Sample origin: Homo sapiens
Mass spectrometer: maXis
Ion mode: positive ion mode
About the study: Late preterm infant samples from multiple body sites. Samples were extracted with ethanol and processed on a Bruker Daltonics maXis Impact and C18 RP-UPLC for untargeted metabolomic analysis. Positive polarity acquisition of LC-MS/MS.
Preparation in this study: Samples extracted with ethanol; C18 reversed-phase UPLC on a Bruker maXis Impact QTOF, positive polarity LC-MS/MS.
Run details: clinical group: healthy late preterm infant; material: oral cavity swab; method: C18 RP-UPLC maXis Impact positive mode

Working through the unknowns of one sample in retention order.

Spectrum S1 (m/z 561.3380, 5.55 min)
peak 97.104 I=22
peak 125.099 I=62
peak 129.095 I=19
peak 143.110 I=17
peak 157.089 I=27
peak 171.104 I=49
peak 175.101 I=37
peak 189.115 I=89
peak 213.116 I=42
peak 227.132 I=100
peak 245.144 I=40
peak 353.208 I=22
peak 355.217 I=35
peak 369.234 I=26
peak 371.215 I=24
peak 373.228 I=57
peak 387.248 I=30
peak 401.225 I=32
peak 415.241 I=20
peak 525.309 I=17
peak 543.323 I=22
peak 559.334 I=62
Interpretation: Neutral losses: H2O to 543.323.

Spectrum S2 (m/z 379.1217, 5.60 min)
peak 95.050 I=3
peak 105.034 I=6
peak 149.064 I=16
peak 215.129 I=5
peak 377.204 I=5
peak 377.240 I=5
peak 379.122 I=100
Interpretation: Ranked ion formulas (unconfirmed): C19H23O6S+ (70% of fragment height).

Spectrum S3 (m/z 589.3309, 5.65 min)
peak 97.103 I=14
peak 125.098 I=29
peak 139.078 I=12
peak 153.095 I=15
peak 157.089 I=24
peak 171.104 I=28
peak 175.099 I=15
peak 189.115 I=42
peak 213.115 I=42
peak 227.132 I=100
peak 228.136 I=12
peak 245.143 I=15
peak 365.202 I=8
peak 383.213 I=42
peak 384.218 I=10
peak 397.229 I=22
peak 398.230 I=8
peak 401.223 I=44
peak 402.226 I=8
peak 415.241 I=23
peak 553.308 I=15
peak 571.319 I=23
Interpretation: Neutral losses: H2O to 571.319, 2 H2O to 553.308. Fragments with one fitting formula: 125.098 C8H13O+, 97.103 C7H13+.

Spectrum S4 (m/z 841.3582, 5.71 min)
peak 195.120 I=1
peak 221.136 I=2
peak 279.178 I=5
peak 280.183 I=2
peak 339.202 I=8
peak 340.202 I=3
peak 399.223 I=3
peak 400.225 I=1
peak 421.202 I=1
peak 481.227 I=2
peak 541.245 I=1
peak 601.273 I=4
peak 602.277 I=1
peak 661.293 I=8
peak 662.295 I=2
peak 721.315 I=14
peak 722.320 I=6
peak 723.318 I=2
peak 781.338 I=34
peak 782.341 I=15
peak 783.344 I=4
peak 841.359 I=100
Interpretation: Neutral losses: C2H4O2 to 781.338, C6H12O6 to 661.293.

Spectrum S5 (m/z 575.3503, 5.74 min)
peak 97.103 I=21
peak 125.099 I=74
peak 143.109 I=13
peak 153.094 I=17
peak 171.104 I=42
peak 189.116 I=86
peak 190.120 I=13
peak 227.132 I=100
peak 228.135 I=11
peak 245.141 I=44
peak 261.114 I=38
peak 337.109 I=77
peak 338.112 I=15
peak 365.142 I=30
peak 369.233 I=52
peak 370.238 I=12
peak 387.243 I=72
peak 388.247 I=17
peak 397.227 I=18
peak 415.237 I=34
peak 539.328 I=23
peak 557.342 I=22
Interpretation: Best ion formula, uncertain: C29H51O11+. A better scan would help confirm this. Some main peaks are unassigned, so the spectrum may be mixed.

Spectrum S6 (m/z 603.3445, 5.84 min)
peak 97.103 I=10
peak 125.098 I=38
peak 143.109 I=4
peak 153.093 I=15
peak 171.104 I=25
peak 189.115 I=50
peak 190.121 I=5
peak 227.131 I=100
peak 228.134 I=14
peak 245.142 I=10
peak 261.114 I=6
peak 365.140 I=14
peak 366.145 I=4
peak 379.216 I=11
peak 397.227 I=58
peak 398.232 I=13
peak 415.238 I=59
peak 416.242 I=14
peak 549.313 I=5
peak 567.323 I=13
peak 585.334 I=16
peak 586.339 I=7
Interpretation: Best ion formula, uncertain: C30H51O12+. Confidence 0.84.
Peak formulas, by exact mass: 97.103 = C7H13+; 125.098 = C8H13O+; 153.093 = C9H13O2+; 245.142 = C12H21O5+; 261.114 = C15H17O4+; 379.216 = C21H31O6+; 397.227 = C21H33O7+; 415.238 = C21H35O8+; 549.313 = C30H45O9+; 567.323 = C30H47O10+; 585.334 = C30H49O11+

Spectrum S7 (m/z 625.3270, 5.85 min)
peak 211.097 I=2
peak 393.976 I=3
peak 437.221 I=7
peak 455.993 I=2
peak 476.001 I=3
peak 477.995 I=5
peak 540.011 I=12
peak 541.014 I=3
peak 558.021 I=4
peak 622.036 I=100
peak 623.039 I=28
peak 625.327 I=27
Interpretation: Best ion formula, uncertain: C30H50NaO12+. A better scan would help confirm this. Some main peaks are unassigned, so the spectrum may be mixed.

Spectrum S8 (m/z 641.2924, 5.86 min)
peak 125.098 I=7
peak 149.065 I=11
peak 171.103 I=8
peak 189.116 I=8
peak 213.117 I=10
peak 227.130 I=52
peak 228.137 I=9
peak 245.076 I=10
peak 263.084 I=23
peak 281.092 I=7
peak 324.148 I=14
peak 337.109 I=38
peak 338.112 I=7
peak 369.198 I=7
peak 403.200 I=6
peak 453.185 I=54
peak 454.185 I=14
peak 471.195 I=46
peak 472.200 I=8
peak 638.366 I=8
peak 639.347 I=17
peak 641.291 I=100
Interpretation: Best ion formula, uncertain: C30H50KO12+.
Peak formulas, by exact mass: 125.098 = C8H13O+; 171.103 = C9H15O3+; 227.130 = C12H19O4+; 245.076 = C16H14K+; 281.092 = C16H18KO2+; 403.200 = C19H31O9+; 453.185 = C21H34KO8+; 471.195 = C21H36KO9+; 641.291 = C30H50KO12+ (precursor)

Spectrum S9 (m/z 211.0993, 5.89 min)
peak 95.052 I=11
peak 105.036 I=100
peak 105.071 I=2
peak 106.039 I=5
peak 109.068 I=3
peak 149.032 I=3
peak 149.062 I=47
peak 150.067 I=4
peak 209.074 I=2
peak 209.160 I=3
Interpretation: Best ion formula, uncertain: C11H15O4+. A better scan would help confirm this. Some main peaks are unassigned, so the spectrum may be mixed.

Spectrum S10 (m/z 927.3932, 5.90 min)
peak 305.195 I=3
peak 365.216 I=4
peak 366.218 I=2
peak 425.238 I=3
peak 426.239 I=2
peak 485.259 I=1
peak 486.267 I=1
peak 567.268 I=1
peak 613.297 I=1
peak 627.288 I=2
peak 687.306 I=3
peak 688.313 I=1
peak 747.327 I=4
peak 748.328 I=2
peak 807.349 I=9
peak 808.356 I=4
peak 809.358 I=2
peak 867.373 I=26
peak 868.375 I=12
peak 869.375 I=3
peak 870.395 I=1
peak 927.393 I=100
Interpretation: Neutral losses: C2H4O2 to 867.373, C6H12O6 to 747.327.

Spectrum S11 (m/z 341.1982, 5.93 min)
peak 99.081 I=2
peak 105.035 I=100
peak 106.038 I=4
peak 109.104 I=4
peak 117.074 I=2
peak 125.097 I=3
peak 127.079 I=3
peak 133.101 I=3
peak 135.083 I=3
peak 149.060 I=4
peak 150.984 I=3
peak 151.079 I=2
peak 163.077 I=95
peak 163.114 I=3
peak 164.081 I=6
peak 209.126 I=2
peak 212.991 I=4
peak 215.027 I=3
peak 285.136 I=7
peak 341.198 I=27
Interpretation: Ranked ion formulas (unconfirmed): C19H25N4O2+ (73% of fragment height).

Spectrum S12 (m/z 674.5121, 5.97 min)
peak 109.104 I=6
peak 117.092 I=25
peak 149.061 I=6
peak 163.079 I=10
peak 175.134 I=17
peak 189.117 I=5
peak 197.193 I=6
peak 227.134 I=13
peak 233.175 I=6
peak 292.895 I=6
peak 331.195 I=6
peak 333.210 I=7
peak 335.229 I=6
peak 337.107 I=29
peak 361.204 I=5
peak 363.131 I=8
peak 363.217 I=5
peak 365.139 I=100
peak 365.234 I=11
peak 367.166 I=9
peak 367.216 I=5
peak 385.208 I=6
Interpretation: Ranked ion formulas (unconfirmed): C37H73NO7P+ (88% of fragment height). The first would be C37H72NO7P as [M+H]+. Under C37H73NO7P+: fragments: 233.175 C12H25O4+, 197.193 C13H25O+, 175.134 C9H19O3+, 149.061 C9H9O2+, 117.092 C6H13O2+.

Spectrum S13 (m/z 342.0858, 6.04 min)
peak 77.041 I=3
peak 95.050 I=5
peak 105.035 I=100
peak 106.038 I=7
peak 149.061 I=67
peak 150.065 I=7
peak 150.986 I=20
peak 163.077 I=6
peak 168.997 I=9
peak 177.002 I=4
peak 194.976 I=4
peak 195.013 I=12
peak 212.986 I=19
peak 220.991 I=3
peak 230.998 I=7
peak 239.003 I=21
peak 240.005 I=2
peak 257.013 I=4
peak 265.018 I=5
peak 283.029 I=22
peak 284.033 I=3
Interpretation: Ranked ion formulas (unconfirmed): C11H21ClN3O5S+ (100% of fragment height).

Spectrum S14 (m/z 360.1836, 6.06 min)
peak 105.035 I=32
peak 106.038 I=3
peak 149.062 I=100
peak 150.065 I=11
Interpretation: Best ion formula, uncertain: C20H26NO5+. Confidence 0.53.
Peak formulas, by exact mass: 105.035 = C7H5O+; 149.062 = C9H9O2+

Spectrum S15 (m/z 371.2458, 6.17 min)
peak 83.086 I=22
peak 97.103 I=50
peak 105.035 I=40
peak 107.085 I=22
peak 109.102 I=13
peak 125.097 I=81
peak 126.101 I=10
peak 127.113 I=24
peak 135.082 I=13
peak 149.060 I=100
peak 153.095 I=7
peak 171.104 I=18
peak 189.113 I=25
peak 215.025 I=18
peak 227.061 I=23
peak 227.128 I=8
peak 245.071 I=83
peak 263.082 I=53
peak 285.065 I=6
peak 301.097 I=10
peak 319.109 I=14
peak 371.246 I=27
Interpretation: Fragments with one fitting formula: 97.103 C7H13+, 83.086 C6H11+.

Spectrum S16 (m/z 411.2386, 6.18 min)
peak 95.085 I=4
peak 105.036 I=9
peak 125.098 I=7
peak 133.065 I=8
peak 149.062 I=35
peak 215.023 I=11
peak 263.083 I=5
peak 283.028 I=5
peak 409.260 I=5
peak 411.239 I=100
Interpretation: Best ion formula, uncertain: C20H36NaO7+.
Peak formulas, by exact mass: 95.085 = C7H11+; 125.098 = C8H13O+; 133.065 = C9H9O+; 149.062 = C9H9O2+; 411.239 = C20H36NaO7+ (precursor)

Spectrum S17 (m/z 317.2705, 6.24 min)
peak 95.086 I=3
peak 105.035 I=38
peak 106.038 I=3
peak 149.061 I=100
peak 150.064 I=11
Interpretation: Likely formula C18H36O4 ([M+H]+, ion C18H37O4+).

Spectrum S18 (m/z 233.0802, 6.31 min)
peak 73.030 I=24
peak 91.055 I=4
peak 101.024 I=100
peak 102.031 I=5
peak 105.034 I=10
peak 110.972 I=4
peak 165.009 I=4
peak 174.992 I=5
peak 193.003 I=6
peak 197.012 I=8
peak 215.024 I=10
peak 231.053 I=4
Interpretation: [M+Na]+ of C11H14O4, probably 2-(2-Hydroxyethoxy)ethyl benzoate, O=C(OCCOCCO)c1ccccc1. Likely class: Benzene and substituted derivatives. Another ion of the same compound would help confirm this. Confidence 0.70.
Peak formulas, by exact mass: 73.030 = C3H5O2+; 91.055 = C7H7+; 101.024 = C4H5O3+; 105.034 = C7H5O+ benzoyl

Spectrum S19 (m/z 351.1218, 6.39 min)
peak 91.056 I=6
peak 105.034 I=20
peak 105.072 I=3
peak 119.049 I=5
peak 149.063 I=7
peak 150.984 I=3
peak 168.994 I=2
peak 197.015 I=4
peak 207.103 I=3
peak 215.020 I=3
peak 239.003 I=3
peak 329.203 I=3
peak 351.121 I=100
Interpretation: Ion formula C21H19O5+; adduct and structure open. A better scan would help confirm this.

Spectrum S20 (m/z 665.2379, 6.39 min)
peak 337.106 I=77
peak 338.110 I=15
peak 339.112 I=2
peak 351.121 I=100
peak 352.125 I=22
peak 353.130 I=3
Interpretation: Ranked ion formulas (unconfirmed): C39H37O10+ (97% of fragment height).

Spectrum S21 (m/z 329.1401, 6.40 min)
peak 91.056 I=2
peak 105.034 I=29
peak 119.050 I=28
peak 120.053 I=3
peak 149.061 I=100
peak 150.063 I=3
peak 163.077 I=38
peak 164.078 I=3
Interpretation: [M+H]+ of C19H20O5; best candidate, uncertain: 2-(2-benzoyloxyethoxy)ethyl 4-methylbenzoate, Cc1ccc(C(=O)OCCOCCOC(=O)c2ccccc2)cc1. Likely class: Benzene and substituted derivatives. Confidence 0.61.
Structure candidates for C19H20O5 [M+H]+, most likely first: 2-(2-benzoyloxyethoxy)ethyl 4-methylbenzoate, Cc1ccc(C(=O)OCCOCCOC(=O)c2ccccc2)cc1, p=0.61; not listed, p=0.39
Peak formulas, by exact mass: 105.034 = C7H5O+; 119.050 = C8H7O+; 149.061 = C9H9O2+; 163.077 = C10H11O2+

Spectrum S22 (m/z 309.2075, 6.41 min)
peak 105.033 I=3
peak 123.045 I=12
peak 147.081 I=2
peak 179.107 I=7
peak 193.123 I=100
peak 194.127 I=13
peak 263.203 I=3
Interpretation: Likely formula C18H28O4 ([M+H]+, ion C18H29O4+). Confidence 0.81.
Peak formulas, by exact mass: 123.045 = C7H7O2+; 179.107 = C11H15O2+; 193.123 = C12H17O2+
